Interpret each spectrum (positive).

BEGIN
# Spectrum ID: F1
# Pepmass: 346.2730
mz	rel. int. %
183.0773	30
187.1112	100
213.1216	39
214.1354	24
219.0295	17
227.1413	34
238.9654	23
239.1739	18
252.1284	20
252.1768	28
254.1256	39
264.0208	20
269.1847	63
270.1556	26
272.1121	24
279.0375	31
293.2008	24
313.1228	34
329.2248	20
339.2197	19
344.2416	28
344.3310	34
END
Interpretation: Best ion formula, uncertain: C22H36NO2+. Retention time: 437 s.

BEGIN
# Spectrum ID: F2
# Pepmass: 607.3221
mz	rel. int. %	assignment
186.9999	5
205.0896	4
208.1018	5
235.0979	6
245.0768	52
245.1273	4
283.2605	8
294.1783	6
313.1613	5	C14H26NaO6+
315.1551	100	C17H24NaO4+
316.1627	12	C17H25NaO4+•
317.2370	4
319.2161	7
337.3060	4
349.1462	4
383.6945	5
407.3570	4
425.1903	5
493.1881	4
565.3784	5
589.3831	4
605.4150	15
END
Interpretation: Best ion formula, uncertain: C34H48NaO8+. A better scan would help confirm this. Confidence 0.77. Retention time: 442 s.

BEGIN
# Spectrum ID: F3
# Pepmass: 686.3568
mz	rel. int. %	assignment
301.1560	7	C15H26O4P+
313.1228	5	C22H17O2+
368.3070	5
369.1833	54
370.1907	7	C15H34NO5P2+
557.2108	22
613.2679	100	C30H47O9P2+
614.2727	28
615.2828	6	C30H49O9P2+
669.3341	80	C34H55O9P2+
670.3352	27
671.3380	6
END
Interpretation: Likely formula C34H54O9P2 ([M+NH4]+, ion C34H58NO9P2+). A better scan would help confirm this. Confidence 0.74. Retention time: 513 s.

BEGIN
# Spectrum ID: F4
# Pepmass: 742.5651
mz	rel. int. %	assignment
311.2935	100	C20H39O2+
312.2971	30
END
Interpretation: Tentatively CCCCCCCCCCCCCCCCCC(=O)OCCOCCOCCOCCOCCOCCOCCOCCOCCOCCO or a related isomer (C38H76O12, [M+NH4]+). A better scan would help confirm this. Confidence 0.59. Retention time: 539 s.
Candidates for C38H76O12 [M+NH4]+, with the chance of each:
  CCCCCCCCCCCCCCCCCC(=O)OCCOCCOCCOCCOCCOCCOCCOCCOCCOCCO 0.59
  none of these 0.41

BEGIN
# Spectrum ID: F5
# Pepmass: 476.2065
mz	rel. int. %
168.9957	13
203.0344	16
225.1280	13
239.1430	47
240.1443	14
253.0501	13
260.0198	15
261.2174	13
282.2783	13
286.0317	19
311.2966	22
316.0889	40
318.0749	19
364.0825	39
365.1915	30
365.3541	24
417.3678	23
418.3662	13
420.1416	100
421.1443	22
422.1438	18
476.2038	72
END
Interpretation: Best ion formula, uncertain: C28H30NO6+. Retention time: 553 s.

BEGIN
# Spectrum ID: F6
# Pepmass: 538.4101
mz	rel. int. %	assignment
167.9940	7
171.1131	6
172.1157	9
181.1264	10
190.1225	29	C12H16NO+
191.1421	7	C13H19O+
197.0812	14	C10H13O4+
208.1325	13	C12H18NO2+
209.1184	22
218.1145	7
228.1984	6
236.1287	100	C13H18NO3+
237.1301	14
243.2216	6
253.1551	6
254.1391	19	C13H20NO4+
255.1430	9
257.2185	6
282.2741	7
401.1765	6
422.3348	7
448.2297	6
END
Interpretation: Best ion formula, uncertain: C31H56NO6+. Confidence 0.81. Retention time: 557 s.

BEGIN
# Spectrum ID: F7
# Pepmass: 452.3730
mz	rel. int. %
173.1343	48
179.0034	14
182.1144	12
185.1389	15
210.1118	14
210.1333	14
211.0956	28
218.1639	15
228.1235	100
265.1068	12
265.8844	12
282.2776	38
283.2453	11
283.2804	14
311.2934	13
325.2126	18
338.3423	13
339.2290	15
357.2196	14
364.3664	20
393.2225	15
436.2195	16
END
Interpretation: Best ion formula, uncertain: C27H50NO4+. Some main peaks are unassigned, so the spectrum may be mixed. Retention time: 557 s.

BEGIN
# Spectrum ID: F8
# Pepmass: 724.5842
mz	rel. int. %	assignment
282.2726	4
301.1422	17
337.1029	8
343.2028	5
361.2110	20
364.3572	85	C24H46NO+
365.3608	14
388.2439	8	C21H35NNaO4+
413.2651	100	C24H38NaO4+
414.2684	22
415.2668	5
722.5064	5
END
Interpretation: Likely formula C44H79NO5 ([M+Na]+, ion C44H79NNaO5+). A better scan would help confirm this. Confidence 0.84. Retention time: 562 s.
Candidates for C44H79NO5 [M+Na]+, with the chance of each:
  Aramchol, CCCCCCCCCCCCCCCCCCCC(=O)NC1CCC2(C)C(C1)CC(O)C1C2CC(O)C2(C)C(C(C)CCC(=O)O)CCC12 0.40
  none of these 0.60

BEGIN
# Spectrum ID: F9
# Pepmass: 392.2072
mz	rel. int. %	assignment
167.9934	100	C7H6NS2+
168.9961	17
169.9895	19
392.2098	18	precursor
END
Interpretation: Likely formula C22H33NOS2 ([M+H]+, ion C22H34NOS2+). Confidence 0.78. Retention time: 570 s.
Candidates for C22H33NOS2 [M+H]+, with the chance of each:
  CCCCCCCCCCCCCCC(=O)Sc1nc2ccccc2s1 (in silico) 0.14
  none of these 0.86

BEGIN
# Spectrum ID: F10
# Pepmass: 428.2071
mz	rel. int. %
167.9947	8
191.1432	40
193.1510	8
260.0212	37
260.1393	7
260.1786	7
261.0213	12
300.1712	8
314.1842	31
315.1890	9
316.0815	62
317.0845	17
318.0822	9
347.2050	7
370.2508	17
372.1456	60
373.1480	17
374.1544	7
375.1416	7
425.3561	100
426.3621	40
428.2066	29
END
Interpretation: Ion formula C25H34NOS2+; adduct and structure open. A better scan would help confirm this. Retention time: 572 s.

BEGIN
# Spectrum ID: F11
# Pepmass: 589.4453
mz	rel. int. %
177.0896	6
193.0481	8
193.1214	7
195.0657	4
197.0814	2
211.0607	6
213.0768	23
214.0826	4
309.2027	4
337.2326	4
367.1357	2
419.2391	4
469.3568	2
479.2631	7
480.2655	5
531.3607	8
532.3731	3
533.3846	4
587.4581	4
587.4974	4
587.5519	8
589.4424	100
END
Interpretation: Best ion formula, uncertain: C36H61O6+. Retention time: 579 s.

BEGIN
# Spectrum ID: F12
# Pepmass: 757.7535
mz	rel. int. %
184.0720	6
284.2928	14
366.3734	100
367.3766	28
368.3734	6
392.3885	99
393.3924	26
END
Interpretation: Candidate ion formulas, none certain: C50H97N2O2+, score 0.31. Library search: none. Retention time: 585 s.

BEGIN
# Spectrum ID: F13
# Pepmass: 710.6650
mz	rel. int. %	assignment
245.2234	12
262.2519	80	C18H32N+
263.2320	10
264.2446	11
280.2639	100	C18H34NO+
281.2742	17
298.2747	34	C18H36NO2+
299.2761	17
316.2829	16	C18H38NO3+
341.3596	16
368.2012	16
412.4189	14
656.6258	10
674.6448	33	C44H84NO3+
675.6548	14
692.6542	65	C44H86NO4+
693.6649	46
694.6602	13
707.4119	12
707.5172	11
708.4919	10
708.7315	9
END
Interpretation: Likely formula C44H87NO5 ([M+H]+, ion C44H88NO5+). Likely class: Sphingolipids. Confidence 0.90. Retention time: 585 s.

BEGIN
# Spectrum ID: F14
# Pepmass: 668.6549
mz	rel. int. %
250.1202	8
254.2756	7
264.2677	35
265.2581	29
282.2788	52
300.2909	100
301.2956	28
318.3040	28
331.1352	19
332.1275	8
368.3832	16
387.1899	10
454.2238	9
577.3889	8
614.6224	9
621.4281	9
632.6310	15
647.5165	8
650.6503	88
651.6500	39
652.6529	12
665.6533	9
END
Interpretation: Ion formula C42H86NO4+; adduct and structure open. A better scan would help confirm this. Retention time: 634 s.

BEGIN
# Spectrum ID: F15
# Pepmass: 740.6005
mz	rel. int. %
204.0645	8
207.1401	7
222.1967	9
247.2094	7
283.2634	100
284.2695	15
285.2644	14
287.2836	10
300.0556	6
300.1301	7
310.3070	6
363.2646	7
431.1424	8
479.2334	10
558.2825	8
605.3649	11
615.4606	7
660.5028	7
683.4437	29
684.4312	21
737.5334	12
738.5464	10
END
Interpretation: Best ion formula, uncertain: C43H82NO8+. A better scan would help confirm this. Retention time: 671 s.

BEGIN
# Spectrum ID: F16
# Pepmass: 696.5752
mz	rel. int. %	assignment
253.0718	7
283.2633	100	C18H35O2+
284.2656	22
407.3001	5	C21H43O7+
453.2224	9
479.2295	5
557.2872	12
579.3583	17
605.3785	15
683.4211	32
684.4221	5
694.5416	5
END
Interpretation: Best ion formula, uncertain: C41H78NO7+. Confidence 0.59. Retention time: 672 s.

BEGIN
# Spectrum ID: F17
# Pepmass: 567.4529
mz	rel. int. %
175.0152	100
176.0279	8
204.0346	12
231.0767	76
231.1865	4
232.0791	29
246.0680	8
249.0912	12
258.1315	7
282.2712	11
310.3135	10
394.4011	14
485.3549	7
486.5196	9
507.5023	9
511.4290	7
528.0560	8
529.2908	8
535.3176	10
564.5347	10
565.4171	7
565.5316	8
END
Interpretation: Best ion formula, uncertain: C36H64KO2+. Another ion of the same compound would help confirm this. Retention time: 674 s.

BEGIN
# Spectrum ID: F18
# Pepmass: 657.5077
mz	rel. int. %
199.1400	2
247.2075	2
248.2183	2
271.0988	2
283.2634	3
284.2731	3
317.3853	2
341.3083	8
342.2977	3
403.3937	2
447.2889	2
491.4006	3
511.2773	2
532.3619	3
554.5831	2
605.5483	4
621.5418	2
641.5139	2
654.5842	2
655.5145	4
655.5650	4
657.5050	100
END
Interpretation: Best ion formula, uncertain: C39H70NaO6+. Another ion of the same compound would help confirm this. Retention time: 675 s.

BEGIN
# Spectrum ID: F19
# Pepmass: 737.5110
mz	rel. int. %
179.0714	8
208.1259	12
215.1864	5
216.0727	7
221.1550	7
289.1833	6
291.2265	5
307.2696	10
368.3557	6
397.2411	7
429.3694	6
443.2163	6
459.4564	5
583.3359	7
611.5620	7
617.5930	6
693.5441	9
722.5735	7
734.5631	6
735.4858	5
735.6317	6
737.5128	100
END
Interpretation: Best ion formula, uncertain: C40H75NaO8P+. Another ion of the same compound would help confirm this. Retention time: 675 s.

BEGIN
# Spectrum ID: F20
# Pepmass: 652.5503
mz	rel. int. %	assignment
283.2636	100	C18H35O2+
284.2683	17
END
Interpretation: Best ion formula, uncertain: C39H74NO6+. Retention time: 677 s.

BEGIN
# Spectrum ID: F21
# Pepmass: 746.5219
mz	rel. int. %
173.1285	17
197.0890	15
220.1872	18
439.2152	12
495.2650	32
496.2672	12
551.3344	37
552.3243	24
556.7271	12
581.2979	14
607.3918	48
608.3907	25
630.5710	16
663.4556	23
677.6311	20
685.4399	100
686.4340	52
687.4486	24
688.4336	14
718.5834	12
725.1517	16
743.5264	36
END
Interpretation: Precursor loses C3H9N to 687.4486. No confident formula. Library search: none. Retention time: 684 s.

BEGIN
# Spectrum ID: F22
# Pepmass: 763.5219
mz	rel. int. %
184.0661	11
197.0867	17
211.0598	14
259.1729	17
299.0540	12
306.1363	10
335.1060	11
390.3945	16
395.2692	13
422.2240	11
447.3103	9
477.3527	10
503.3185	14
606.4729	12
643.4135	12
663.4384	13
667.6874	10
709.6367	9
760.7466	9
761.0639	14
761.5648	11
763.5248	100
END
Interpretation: Best ion formula, uncertain: C42H77NaO8P+. Another ion of the same compound would help confirm this. Retention time: 694 s.

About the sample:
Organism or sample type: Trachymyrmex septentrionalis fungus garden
MS platform: maXis
Study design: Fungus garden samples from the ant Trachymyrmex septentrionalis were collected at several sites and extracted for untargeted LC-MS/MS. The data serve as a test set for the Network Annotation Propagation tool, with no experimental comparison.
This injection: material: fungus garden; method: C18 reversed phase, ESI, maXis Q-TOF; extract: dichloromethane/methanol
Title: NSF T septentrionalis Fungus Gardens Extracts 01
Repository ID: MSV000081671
